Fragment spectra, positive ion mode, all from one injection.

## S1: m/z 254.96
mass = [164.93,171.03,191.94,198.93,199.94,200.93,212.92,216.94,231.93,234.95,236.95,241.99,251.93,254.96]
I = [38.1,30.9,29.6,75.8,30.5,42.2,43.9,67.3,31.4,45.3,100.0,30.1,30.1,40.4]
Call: Likely inorganic or metal-containing ion. (p = 0.65). Elutes at 1.4 min.

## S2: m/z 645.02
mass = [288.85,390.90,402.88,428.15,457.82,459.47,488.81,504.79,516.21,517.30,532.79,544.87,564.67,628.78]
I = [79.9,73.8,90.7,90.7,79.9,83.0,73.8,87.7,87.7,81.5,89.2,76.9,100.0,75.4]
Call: Likely inorganic or metal-containing ion. (p = 0.65). Elutes at 1.7 min.

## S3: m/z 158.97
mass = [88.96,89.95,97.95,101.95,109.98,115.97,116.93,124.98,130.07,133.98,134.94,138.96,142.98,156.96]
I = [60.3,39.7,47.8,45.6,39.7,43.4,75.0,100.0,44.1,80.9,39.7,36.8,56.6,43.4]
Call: Likely inorganic or metal-containing ion. (p = 0.65). Elutes at 2.0 min.

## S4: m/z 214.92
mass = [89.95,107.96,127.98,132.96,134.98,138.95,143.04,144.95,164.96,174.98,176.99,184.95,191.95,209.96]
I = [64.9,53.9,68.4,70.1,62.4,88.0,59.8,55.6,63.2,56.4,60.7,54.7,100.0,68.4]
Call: Likely inorganic or metal-containing ion. (p = 0.65). Elutes at 2.0 min.

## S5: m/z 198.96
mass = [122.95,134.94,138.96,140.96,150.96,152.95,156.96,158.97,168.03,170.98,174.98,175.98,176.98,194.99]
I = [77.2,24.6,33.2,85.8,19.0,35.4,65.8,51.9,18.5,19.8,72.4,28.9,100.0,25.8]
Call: Likely inorganic or metal-containing ion. (p = 0.80). Elutes at 3.1 min.

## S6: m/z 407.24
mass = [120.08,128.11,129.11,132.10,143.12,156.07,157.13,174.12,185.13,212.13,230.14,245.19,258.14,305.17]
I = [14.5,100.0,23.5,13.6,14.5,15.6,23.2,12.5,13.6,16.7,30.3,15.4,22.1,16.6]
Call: Best ion formula, uncertain: C18H35N2O8+. A better scan would help confirm this. Elutes at 3.4 min.

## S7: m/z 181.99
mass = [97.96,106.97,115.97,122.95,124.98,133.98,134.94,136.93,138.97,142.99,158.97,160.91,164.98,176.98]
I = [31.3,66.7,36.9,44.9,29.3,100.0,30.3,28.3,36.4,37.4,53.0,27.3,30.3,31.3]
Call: Likely inorganic or metal-containing ion. (p = 0.65). Elutes at 3.5 min.

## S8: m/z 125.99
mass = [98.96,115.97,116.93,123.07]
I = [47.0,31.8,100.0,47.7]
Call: Likely inorganic or metal-containing ion. (p = 0.65). Elutes at 3.8 min.

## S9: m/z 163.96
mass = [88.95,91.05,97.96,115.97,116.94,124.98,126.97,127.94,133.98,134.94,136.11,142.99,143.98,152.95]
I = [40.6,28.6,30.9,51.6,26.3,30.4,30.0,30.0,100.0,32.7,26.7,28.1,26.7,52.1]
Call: Likely inorganic or metal-containing ion. (p = 0.65). Elutes at 4.1 min.

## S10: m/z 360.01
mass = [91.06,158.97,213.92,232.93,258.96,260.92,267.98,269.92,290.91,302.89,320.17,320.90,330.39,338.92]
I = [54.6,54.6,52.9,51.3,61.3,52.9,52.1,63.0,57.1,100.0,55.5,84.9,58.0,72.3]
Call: Likely inorganic or metal-containing ion. (p = 0.65). Elutes at 4.4 min.

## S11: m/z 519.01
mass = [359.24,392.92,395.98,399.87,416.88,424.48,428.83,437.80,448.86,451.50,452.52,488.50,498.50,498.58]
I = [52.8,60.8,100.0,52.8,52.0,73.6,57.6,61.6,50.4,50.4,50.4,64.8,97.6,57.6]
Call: Likely inorganic or metal-containing ion. (p = 0.65). Elutes at 5.0 min.

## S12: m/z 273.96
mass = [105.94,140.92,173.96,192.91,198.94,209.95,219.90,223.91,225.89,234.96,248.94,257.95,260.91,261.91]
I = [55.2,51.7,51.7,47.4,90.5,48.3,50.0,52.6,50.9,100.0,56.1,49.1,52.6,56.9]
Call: Likely inorganic or metal-containing ion. (p = 0.65). Elutes at 5.4 min.

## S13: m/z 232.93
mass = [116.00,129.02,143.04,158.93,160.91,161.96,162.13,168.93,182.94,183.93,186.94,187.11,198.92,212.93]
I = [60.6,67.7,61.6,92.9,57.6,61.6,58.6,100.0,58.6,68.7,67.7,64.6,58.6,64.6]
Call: Likely inorganic or metal-containing ion. (p = 0.65). Elutes at 5.4 min.

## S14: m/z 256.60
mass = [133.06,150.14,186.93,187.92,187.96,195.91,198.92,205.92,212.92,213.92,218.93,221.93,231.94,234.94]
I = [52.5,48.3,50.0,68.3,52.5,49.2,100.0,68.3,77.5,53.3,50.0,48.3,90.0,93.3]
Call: Likely inorganic or metal-containing ion. (p = 0.65). Elutes at 5.7 min.

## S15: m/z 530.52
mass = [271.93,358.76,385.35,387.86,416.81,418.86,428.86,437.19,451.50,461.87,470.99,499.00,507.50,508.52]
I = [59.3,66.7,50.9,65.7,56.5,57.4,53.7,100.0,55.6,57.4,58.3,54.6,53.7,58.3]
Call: Likely inorganic or metal-containing ion. (p = 0.65). Elutes at 5.7 min.

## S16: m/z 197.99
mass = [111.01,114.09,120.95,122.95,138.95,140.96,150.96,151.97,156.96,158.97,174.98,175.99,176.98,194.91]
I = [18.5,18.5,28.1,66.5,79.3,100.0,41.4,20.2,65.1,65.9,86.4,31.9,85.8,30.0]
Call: Likely inorganic or metal-containing ion. (p = 0.65). Elutes at 5.7 min.

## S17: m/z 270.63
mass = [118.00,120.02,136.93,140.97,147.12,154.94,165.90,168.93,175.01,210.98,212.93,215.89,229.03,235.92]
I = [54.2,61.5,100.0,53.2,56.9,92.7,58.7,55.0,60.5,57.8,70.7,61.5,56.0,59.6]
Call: Likely inorganic or metal-containing ion. (p = 0.65). Elutes at 6.0 min.

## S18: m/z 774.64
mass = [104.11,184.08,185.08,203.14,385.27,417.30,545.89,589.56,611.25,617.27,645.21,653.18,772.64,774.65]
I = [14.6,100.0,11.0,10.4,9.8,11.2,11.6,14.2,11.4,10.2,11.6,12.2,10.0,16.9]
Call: Best ion formula, uncertain: C44H89NO7P+. (p = 0.64). Elutes at 7.4 min.

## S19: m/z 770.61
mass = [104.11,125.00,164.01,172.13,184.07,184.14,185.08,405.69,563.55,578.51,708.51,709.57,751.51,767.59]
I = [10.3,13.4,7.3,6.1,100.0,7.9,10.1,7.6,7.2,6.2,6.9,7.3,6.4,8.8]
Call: Likely the lipid PC O-36:3 (C44H84NO7P, [M+H]+). (p = 0.74). Elutes at 7.6 min.

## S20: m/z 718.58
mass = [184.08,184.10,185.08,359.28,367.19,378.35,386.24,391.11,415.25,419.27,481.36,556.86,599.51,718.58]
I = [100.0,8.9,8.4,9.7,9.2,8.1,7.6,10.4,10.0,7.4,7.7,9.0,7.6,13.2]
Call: Tentatively the lipid PC O-32:1 (C40H80NO7P, [M+H]+). (p = 0.57). Elutes at 7.6 min.

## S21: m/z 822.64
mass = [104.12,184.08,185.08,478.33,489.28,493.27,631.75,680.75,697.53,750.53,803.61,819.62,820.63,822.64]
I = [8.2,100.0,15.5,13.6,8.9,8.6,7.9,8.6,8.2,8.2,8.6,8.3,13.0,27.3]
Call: Best ion formula, uncertain: C48H89NO7P+. (p = 0.57). Elutes at 8.1 min.

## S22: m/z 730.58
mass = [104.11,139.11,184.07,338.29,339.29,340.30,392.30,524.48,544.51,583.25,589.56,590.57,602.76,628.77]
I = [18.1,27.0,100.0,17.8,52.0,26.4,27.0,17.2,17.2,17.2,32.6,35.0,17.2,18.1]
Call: Best ion formula, uncertain: C41H81NO7P+. Elutes at 8.1 min.

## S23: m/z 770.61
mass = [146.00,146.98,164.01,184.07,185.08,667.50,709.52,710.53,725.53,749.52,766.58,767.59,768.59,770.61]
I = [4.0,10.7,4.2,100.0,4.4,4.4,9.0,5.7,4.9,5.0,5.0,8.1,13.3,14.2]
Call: Tentatively the lipid PC O-36:3 (C44H85NO7P, [M]+). (p = 0.57). Elutes at 8.6 min.

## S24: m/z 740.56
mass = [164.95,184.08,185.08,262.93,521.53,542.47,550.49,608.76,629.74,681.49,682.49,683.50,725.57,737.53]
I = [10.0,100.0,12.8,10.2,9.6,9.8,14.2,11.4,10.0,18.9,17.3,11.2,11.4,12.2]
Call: Best ion formula, uncertain: C42H79NO7P+. A better scan would help confirm this. Elutes at 8.8 min.

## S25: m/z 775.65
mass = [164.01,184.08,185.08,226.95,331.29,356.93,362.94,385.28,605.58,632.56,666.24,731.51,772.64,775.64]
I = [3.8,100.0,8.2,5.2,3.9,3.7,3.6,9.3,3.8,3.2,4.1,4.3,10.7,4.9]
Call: Tentatively the lipid PC O-36:1 (C44H88NO7P, [M+H]+). What was isolated is the M+1 isotope of that ion. (p = 0.60). Elutes at 8.8 min.

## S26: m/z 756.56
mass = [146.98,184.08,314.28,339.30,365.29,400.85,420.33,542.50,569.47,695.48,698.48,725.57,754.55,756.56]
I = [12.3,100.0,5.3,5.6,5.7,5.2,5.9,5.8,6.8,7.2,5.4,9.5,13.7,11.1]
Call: Best ion formula, uncertain: C42H79NO8P+. A better scan would help confirm this. Elutes at 8.9 min.

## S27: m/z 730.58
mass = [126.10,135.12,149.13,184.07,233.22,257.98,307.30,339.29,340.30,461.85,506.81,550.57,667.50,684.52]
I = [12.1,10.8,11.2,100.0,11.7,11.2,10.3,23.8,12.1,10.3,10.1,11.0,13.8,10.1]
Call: Best ion formula, uncertain: C41H81NO7P+. A better scan would help confirm this. Elutes at 9.3 min.

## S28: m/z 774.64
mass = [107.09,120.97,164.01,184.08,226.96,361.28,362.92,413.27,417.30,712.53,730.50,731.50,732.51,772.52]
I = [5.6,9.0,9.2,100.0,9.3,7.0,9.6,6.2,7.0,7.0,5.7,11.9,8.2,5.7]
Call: Likely the lipid PC O-36:1 (C44H88NO7P, [M+H]+). (p = 0.74). Elutes at 9.8 min.

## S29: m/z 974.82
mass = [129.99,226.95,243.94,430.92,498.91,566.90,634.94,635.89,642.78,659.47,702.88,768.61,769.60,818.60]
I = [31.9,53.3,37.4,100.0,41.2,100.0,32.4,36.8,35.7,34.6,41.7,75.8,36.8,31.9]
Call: Best ion formula, uncertain: C63H108NO6+. A better scan would help confirm this. Elutes at 10.5 min.

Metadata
Species: Homo sapiens
Instrument: maXis
Sample metadata: clinical group: cystic fibrosis; method: Bruker maXis qTOF, positive mode, LC-MS/MS; extract: ethyl acetate then methanol; material: sputum
Data set: CF Sputum Samples Exacerbation Longitudinal
